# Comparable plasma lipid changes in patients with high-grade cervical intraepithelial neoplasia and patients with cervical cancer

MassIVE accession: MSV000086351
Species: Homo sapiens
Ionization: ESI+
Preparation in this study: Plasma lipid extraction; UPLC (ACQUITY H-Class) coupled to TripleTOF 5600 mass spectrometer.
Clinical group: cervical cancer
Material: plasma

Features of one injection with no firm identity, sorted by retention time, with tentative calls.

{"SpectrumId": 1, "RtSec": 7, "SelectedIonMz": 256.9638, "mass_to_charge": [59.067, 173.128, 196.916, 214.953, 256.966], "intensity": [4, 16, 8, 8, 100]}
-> Reads as inorganic or metal-containing ion. Confidence 0.65.

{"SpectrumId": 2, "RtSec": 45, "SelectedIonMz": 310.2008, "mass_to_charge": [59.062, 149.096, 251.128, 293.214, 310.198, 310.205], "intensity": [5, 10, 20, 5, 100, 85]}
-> Tentative composition C17H28NO4+. Confidence 0.59.
Peaks:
  149.096 C10H13O+
  251.128 C14H19O4+ (loss of C3H9N)
  310.198 precursor

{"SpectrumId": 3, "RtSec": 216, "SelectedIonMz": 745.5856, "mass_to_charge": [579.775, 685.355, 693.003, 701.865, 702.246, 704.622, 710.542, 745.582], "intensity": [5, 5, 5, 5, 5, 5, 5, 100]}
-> Tentative composition C41H82N2O7P+.

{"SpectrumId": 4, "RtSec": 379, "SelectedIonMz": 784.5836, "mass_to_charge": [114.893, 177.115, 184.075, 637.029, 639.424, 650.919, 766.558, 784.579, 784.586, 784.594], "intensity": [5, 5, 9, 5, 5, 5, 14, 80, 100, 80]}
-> Likely formula C44H82NO8P ([M+H]+, ion C44H83NO8P+). Confidence 0.80.

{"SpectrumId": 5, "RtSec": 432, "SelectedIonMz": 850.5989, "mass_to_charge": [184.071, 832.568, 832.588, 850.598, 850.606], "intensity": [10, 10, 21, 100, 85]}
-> Likely the lipid PC 40:6;O (C48H84NO9P, [M+H]+). Confidence 0.72.
Peaks:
  832.588 C48H83NO8P+ (loss of H2O)
  850.598 precursor

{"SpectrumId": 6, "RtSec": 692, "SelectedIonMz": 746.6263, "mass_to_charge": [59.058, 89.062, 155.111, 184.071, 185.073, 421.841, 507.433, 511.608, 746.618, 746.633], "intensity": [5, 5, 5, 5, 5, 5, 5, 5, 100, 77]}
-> Tentative composition C42H86N2O6P+. What was isolated is the M+1 isotope of that ion.

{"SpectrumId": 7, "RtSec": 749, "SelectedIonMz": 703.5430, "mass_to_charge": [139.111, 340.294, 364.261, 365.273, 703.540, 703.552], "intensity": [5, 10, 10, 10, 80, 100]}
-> Tentative composition C38H76N2O7P+.
Peaks:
  139.111 C9H15O+
  703.540 precursor

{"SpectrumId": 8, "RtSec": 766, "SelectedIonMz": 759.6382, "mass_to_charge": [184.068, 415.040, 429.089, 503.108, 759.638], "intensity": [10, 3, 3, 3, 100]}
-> Tentative composition C43H88N2O6P+.

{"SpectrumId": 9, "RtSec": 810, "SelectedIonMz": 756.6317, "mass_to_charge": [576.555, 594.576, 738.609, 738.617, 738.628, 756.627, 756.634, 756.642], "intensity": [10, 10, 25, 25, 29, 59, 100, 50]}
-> Tentative composition C44H86NO8+. A better scan would help confirm this.

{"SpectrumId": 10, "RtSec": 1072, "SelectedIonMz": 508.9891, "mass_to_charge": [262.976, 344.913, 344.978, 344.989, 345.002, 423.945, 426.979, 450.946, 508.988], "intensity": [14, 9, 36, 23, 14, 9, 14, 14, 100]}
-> Reads as inorganic or metal-containing ion. Confidence 0.65.
